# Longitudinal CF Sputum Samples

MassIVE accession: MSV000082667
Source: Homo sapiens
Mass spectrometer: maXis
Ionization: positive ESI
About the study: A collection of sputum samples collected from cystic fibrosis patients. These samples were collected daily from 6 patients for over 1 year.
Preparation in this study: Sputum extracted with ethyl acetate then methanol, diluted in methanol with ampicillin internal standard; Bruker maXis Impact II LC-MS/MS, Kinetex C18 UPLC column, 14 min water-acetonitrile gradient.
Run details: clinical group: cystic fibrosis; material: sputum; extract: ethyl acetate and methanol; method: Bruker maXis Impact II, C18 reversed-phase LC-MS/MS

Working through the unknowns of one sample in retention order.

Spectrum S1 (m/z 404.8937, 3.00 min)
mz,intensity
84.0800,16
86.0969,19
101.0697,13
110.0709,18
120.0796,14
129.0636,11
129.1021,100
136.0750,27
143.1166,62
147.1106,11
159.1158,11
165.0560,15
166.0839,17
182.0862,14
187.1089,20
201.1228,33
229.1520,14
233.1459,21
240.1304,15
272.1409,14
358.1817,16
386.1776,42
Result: By mass alone: 129.1021 C6H13N2O+, 110.0709 C5H8N3+, 86.0969 C5H12N+, 84.0800 C5H10N+. No formula scored well. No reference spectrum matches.

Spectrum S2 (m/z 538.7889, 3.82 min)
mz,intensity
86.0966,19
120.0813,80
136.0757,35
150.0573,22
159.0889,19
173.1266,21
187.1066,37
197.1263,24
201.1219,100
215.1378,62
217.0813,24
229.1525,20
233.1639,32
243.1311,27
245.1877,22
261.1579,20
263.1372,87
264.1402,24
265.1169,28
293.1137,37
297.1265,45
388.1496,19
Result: By mass alone: 136.0757 C8H10NO+, 86.0966 C5H12N+. No formula scored well. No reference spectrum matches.

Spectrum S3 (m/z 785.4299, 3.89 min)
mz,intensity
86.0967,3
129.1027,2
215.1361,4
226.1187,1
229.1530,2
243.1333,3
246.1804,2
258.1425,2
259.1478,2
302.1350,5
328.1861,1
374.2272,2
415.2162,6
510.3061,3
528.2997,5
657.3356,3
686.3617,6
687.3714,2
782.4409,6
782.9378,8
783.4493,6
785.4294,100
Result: By mass alone: 86.0967 C5H12N+. No formula scored well. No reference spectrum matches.

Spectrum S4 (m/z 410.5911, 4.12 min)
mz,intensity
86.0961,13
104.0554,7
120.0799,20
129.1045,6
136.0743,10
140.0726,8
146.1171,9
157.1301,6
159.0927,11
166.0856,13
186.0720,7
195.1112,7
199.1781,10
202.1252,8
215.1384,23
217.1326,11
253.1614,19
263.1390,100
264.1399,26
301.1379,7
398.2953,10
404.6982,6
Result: By mass alone: 146.1171 C7H16NO2+, 120.0799 C8H10N+, 86.0961 C5H12N+. No formula scored well. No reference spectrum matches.

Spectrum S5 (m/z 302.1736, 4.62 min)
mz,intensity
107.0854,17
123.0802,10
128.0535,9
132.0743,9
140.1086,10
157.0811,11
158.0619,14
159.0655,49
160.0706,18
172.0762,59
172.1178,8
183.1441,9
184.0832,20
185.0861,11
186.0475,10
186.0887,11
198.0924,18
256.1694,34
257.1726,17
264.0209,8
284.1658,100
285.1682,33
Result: Neutral losses: CH2O2 to 256.1694. By mass alone: 123.0802 C8H11O+, 107.0854 C8H11+. No formula scored well. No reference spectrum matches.

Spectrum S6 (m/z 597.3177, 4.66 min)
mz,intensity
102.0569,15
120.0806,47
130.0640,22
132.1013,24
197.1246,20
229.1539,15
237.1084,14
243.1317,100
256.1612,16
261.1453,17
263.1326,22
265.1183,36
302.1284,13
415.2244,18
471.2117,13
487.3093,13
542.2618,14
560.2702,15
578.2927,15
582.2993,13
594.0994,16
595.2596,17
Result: Tentative composition C33H45N2O8+. A better scan would help confirm this.

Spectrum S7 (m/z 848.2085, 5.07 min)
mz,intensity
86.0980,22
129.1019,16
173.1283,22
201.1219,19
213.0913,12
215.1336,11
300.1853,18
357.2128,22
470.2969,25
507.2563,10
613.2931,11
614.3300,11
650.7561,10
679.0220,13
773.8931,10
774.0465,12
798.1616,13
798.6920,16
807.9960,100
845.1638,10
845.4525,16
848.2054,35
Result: By mass alone: 173.1283 C8H17N2O2+, 129.1019 C6H13N2O+. No formula scored well. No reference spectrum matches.

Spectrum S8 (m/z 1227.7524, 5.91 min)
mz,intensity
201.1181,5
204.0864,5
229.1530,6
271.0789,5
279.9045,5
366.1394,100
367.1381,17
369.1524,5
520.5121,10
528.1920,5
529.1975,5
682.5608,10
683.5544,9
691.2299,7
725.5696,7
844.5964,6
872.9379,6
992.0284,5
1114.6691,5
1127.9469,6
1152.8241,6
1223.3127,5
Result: Likely formula C60H110N2O23 ([M+H]+, ion C60H111N2O23+). Likely class: Sphingolipids.
Annotated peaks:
  m/z 204.0864 C8H14NO5+
  m/z 366.1394 C14H24NO10+
  m/z 367.1381 C18H23O8+
  m/z 369.1524 C18H25O8+
  m/z 844.5964 C42H86NO15+
  m/z 1114.6691 C54H100NO22+ loss of C6H11NO
Ranked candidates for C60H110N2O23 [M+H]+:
  Gb4Cer d18:1/16:0, CCCCCCCCCCCCCC=CC(O)C(COC1OC(CO)C(OC2OC(CO)C(OC3OC(CO)C(O)C(OC4OC(CO)C(O)C(O)C4NC(C)=O)C3O)C(O)C2O)C(O)C1O)NC(=O)CCCCCCCCCCCCCCC 9%
  GA1 d18:1/16:0, CCCCCCCCCCCCCC=CC(O)C(COC1OC(CO)C(OC2OC(CO)C(OC3OC(CO)C(O)C(OC4OC(CO)C(O)C(O)C4O)C3NC(C)=O)C(O)C2O)C(O)C1O)NC(=O)CCCCCCCCCCCCCCC 8%
  GA1 d18:0/32:6, CCCCCCCCCC=CCCCCC(=O)NC(COC1OC(CO)C(OC2OC(CO)C(OC3OC(CO)C(O)C(OC4OC(CO)C(O)C(O)C4O)C3NC(C)=O)C(O)C2O)C(O)C1O)C(O)CCCCCCCCCCCCCCC 8%
  GA1 d18:0/28:5, CCCCCCC=CCCCCCCCC(=O)NC(COC1OC(CO)C(OC2OC(CO)C(OC3OC(CO)C(O)C(OC4OC(CO)C(O)C(O)C4O)C3NC(C)=O)C(O)C2O)C(O)C1O)C(O)CCCCCCCCCCCCCCC 8%
  GA1 d20:0/14:1, CCCCC=CCCCCCCCC(=O)NC(COC1OC(CO)C(OC2OC(CO)C(OC3OC(CO)C(O)C(OC4OC(CO)C(O)C(O)C4O)C3NC(C)=O)C(O)C2O)C(O)C1O)C(O)CCCCCCCCCCCCCCCCC 6%
  not listed 61%

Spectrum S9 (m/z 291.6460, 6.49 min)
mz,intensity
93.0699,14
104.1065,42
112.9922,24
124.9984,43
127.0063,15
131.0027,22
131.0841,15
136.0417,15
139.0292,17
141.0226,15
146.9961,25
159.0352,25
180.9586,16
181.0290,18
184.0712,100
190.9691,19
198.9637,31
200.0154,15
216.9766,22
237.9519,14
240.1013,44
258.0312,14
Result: No formula scored well. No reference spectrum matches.

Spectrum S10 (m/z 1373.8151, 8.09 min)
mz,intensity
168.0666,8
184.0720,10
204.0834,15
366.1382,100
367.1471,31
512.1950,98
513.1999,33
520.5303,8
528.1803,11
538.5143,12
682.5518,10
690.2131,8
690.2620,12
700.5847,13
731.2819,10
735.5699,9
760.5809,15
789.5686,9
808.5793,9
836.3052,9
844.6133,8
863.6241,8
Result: Tentative composition C66H121N2O27+.
Annotated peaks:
  m/z 184.0720 C9H12O4+•
  m/z 366.1382 C14H24NO10+
  m/z 367.1471 C29H19+
  m/z 512.1950 C20H34NO14+
  m/z 863.6241 C50H87O11+

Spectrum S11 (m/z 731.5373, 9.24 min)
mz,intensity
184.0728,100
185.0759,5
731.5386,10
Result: A weak lead: PC 32:2, C40H76NO8P, [M+H]+. The selected precursor is its M+1 isotope peak.

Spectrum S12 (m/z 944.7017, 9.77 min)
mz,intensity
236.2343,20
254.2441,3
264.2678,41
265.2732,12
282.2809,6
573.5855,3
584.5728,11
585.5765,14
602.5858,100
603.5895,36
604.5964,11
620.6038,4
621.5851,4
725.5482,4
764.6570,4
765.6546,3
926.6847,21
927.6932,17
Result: A weak lead: Hex2Cer 40:2;O2, C52H97NO13, [M+H]+. A better scan would help confirm this.
Annotated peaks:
  m/z 264.2678 C18H34N+
  m/z 602.5858 C40H76NO2+

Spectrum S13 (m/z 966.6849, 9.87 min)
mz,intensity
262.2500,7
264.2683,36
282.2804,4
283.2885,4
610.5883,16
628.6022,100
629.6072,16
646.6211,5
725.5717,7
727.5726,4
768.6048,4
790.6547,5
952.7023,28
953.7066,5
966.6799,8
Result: Likely the lipid Hex2Cer 42:5;O2 (C54H95NO13, [M+H]+).
Annotated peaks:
  m/z 264.2683 C18H34N+
  m/z 628.6022 C42H78NO2+
  m/z 725.5717 C46H77O6+
  m/z 790.6547 C48H88NO7+ loss of C6H8O6
  m/z 966.6799 precursor

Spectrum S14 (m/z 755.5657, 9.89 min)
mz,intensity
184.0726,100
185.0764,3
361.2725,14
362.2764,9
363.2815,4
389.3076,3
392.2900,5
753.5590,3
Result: Likely formula C42H79N2O7P ([M+H]+, ion C42H80N2O7P+).
Annotated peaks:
  m/z 184.0726 C5H15NO4P+
  m/z 361.2725 C23H37O3+
  m/z 392.2900 C20H43NO4P+

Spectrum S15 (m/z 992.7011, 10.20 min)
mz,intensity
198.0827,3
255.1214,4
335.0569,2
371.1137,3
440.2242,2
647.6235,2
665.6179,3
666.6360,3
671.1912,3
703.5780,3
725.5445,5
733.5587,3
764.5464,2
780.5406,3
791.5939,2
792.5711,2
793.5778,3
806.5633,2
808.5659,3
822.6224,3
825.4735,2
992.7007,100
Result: A weak lead: Hex2Cer 42:3;O2, C54H99NO13, [M+Na]+. This ion alone may not settle the call.
Annotated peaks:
  m/z 255.1214 C13H19O5+
  m/z 440.2242 C20H35NNaO8+
  m/z 665.6179 C44H82NaO2+
  m/z 666.6360 C42H84NO4+
  m/z 725.5445 C41H75NO9+•
  m/z 764.5464 C38H79NNaO12+
  m/z 780.5406 C38H79NNaO13+
  m/z 806.5633 C42H80NO13+ loss of C12H19Na
  m/z 822.6224 C51H84NO7+ loss of C3H15NaO6
  m/z 992.7007 precursor

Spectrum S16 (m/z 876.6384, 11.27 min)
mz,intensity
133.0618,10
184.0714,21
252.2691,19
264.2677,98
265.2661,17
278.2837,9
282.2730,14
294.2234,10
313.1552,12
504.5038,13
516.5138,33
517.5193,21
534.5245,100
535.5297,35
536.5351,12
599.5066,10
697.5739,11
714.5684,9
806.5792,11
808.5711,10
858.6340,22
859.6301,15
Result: A weak lead: Hex2Cer 35:1;O2, C47H89NO13, [M+H]+.
Annotated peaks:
  m/z 264.2677 C18H34N+
  m/z 278.2837 C19H36N+
  m/z 516.5138 C35H66NO+
  m/z 534.5245 C35H68NO2+
  m/z 697.5739 C45H77O5+ loss of C2H13NO8
  m/z 806.5792 C46H80NO10+ loss of CH10O3

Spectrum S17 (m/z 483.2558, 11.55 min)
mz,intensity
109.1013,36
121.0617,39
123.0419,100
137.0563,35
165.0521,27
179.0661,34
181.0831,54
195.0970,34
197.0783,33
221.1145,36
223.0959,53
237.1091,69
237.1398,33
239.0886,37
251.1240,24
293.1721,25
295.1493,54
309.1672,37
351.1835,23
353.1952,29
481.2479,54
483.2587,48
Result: By mass alone: 109.1013 C8H13+. No formula scored well. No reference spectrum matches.

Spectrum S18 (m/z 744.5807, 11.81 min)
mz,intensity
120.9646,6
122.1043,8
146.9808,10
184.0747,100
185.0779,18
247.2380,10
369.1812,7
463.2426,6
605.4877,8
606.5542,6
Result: Tentative composition C42H81NO7P+. The selected precursor is its M+2 isotope peak.

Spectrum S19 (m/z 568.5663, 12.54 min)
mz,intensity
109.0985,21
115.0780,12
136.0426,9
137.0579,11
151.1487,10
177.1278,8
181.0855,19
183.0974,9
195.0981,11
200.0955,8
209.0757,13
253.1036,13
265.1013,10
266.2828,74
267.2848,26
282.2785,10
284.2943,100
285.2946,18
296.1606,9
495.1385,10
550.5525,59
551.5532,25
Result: Likely the lipid Cer 36:0;O2 (C36H73NO3, [M+H]+).
Annotated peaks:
  m/z 151.1487 C11H19+
  m/z 177.1278 C12H17O+
  m/z 266.2828 C18H36N+
  m/z 282.2785 C18H36NO+
  m/z 284.2943 C18H38NO+
  m/z 550.5525 C36H72NO2+ loss of H2O

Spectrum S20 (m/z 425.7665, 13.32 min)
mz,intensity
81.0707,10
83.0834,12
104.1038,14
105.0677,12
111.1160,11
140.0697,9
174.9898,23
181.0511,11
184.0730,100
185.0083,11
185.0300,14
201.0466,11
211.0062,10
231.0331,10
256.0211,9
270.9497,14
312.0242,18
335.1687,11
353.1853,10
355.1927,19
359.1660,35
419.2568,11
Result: By mass alone: 111.1160 C8H15+. No formula scored well. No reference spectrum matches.

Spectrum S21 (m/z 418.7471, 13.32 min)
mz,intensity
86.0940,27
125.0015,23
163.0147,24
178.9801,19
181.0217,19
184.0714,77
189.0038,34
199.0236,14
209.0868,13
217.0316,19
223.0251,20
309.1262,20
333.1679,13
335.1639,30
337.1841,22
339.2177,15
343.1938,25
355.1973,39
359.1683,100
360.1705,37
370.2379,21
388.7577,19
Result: No formula scored well. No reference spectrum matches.

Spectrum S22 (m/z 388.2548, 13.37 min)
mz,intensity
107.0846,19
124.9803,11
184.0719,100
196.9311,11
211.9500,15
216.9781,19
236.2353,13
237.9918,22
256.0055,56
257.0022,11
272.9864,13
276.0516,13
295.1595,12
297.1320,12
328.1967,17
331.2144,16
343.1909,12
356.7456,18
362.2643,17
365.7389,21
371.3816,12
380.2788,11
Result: By mass alone: 107.0846 C8H11+. No formula scored well. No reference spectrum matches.
